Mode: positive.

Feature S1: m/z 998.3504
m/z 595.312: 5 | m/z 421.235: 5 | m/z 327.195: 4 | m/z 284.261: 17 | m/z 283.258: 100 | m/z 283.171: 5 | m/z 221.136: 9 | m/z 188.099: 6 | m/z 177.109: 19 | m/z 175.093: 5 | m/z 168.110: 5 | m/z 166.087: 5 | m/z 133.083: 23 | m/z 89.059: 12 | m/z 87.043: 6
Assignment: Small ions: 89.059 C4H9O2+, 87.043 C4H7O2+. No formula scored well. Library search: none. RT 6.7 min.

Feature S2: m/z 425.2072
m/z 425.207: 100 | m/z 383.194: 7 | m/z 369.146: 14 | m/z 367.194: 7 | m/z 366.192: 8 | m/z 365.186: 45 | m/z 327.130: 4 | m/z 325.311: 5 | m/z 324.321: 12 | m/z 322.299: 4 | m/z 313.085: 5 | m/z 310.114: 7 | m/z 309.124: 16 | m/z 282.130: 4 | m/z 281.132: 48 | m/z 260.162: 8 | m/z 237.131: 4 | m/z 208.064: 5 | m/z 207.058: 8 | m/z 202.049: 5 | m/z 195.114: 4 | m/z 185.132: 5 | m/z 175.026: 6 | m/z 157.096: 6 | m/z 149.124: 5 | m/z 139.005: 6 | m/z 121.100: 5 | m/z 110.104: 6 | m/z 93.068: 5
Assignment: Tentative composition C24H29N2O5+. (p = 0.61). RT 6.7 min.
Peak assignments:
175.026 C9H5NO3+•
185.132 C14H17+
195.114 C10H15N2O2+
202.049 C11H8NO3+
208.064 C13H8N2O+•
281.132 C22H17+
309.124 C18H17N2O3+
365.186 C22H25N2O3+
369.146 C20H21N2O5+
425.207 C24H29N2O5+ precursor

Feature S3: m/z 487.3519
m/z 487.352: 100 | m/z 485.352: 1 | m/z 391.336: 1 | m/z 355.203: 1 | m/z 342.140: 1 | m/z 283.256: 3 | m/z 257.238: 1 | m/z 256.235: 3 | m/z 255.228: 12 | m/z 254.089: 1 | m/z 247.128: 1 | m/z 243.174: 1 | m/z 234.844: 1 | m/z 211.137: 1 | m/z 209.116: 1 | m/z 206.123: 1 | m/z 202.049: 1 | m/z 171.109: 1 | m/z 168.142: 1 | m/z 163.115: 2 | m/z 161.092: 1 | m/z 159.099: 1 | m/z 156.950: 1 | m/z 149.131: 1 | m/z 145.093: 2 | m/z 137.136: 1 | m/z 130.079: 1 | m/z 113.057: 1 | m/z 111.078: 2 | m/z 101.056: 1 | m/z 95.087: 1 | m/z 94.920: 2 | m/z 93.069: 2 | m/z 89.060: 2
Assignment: Small ions: 93.069 C7H9+, 89.060 C4H9O2+. Often a marker: 89.060 (polyethylene glycol unit); isomers are possible. No formula scored well. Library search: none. RT 6.7 min.

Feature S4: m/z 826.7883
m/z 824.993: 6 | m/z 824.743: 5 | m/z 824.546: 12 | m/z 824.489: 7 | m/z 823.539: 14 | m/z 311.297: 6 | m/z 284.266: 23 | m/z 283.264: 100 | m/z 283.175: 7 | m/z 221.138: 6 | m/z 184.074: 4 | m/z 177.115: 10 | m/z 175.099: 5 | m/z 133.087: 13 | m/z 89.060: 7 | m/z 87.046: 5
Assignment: Small ions: 89.060 C4H9O2+. No formula scored well. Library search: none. RT 6.8 min.

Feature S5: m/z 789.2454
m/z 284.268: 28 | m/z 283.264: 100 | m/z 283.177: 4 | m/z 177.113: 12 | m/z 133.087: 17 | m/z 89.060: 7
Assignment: Small ions: 89.060 C4H9O2+. No formula scored well. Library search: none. RT 6.8 min.

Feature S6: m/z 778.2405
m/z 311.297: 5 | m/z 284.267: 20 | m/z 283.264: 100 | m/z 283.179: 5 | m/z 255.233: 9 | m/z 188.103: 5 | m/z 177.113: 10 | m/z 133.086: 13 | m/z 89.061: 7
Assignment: Small ions: 89.061 C4H9O2+. No formula scored well. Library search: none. RT 6.8 min.

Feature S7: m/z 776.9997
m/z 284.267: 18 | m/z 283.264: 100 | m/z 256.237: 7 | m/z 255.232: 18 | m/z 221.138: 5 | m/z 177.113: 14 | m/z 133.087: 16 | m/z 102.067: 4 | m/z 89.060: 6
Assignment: Small ions: 89.060 C4H9O2+. No formula scored well. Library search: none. RT 6.8 min.

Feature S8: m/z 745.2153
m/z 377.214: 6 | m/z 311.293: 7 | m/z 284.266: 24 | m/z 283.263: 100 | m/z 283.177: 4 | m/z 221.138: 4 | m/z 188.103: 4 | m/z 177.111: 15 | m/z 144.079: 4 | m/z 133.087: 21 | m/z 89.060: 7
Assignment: Small ions: 89.060 C4H9O2+. No formula scored well. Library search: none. RT 6.8 min.

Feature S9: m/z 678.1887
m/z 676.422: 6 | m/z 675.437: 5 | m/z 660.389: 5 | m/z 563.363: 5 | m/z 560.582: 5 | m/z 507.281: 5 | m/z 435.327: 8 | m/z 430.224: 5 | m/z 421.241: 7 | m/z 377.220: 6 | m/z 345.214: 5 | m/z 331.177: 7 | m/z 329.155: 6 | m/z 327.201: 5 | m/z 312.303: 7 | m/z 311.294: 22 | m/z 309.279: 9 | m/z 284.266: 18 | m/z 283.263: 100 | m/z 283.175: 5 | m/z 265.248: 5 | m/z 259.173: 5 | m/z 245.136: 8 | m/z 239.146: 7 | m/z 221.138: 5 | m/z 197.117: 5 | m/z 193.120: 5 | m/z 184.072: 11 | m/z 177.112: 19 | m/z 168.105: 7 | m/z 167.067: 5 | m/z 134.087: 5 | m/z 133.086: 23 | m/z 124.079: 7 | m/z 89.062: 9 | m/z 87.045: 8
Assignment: Small ions: 87.045 C4H7O2+. No formula scored well. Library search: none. RT 6.9 min.

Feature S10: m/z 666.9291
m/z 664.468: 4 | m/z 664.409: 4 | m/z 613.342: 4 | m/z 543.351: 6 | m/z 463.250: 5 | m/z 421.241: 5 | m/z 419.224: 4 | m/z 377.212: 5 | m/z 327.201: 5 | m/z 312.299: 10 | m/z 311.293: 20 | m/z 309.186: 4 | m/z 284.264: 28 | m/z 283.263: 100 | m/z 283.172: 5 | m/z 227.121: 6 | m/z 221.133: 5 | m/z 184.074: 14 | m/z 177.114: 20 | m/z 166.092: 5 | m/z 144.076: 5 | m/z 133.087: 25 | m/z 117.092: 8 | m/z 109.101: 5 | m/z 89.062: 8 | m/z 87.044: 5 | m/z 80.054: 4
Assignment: Small ions: 109.101 C8H13+. No formula scored well. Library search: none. RT 6.9 min.

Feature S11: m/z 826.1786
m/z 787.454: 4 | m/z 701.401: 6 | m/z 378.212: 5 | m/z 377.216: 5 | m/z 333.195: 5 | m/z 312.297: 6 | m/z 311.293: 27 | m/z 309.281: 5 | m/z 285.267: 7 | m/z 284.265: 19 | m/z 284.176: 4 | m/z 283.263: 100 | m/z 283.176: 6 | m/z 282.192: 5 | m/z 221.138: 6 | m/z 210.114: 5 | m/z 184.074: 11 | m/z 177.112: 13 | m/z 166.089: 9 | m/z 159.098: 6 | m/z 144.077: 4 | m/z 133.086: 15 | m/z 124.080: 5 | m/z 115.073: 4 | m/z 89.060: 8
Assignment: Small ions: 89.060 C4H9O2+. No formula scored well. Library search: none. RT 6.9 min.

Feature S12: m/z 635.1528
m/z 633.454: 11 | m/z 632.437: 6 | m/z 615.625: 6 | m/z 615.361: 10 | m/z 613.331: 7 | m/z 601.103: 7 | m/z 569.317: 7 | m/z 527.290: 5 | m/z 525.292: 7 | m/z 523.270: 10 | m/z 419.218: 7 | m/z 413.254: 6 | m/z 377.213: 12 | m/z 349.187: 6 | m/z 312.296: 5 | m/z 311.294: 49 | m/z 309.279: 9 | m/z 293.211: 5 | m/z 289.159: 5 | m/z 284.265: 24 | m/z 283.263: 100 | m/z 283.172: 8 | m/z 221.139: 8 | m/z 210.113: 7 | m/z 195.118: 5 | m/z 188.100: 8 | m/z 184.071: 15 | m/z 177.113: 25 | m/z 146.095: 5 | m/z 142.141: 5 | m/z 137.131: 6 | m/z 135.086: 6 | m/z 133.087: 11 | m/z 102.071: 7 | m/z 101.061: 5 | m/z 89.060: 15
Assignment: Small ions: 89.060 C4H9O2+. No formula scored well. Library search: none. RT 6.9 min.

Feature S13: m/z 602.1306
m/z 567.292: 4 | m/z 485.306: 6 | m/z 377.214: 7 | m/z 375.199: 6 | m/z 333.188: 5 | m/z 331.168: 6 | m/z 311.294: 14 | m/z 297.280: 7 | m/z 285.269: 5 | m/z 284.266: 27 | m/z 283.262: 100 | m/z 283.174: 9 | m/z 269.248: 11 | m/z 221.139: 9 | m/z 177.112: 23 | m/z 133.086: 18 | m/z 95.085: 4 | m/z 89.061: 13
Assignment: Small ions: 89.061 C4H9O2+. No formula scored well. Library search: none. RT 6.9 min.

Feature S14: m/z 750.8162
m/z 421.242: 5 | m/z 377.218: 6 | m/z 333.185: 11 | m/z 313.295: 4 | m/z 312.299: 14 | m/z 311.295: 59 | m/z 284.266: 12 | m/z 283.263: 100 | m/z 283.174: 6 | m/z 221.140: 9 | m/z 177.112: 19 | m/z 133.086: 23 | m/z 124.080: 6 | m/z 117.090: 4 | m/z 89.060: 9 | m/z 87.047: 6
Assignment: Small ions: 89.060 C4H9O2+. No formula scored well. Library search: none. RT 7.0 min.

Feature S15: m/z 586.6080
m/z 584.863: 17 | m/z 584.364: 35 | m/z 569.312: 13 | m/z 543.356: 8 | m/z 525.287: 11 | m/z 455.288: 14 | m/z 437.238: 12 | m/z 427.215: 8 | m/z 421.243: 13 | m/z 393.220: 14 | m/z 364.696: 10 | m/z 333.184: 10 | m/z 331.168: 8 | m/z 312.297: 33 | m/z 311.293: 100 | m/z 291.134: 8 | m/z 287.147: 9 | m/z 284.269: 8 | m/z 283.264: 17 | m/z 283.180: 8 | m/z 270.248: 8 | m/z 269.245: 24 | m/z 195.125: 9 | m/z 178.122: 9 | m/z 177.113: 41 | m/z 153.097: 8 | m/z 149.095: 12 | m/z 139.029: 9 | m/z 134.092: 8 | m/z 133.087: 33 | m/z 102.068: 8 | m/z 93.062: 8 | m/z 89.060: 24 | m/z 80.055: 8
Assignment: Small ions: 89.060 C4H9O2+. Often a marker: 89.060 (polyethylene glycol unit); isomers are possible. No formula scored well. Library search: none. RT 7.0 min.

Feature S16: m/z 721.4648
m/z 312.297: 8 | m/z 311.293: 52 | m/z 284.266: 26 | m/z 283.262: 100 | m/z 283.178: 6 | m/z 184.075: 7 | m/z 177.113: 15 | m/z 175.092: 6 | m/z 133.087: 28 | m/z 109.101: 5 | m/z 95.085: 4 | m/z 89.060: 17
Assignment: Small ions: 109.101 C8H13+, 89.060 C4H9O2+. Often a marker: 89.060 (polyethylene glycol unit); isomers are possible. No formula scored well. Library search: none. RT 7.0 min.

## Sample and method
Source: Homo sapiens
MS platform: maXis
Preparation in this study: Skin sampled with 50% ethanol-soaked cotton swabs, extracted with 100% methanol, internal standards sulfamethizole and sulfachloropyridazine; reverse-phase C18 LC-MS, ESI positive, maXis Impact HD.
This injection: time: lab visit; clinical group: transplant recipients, chronic illness; side: Left; treatment: immunosuppressant therapy after organ transplant; extract: methanol 100%; method: reverse phase C18, ESI positive, maXis Impact HD; material: face skin swab
Study: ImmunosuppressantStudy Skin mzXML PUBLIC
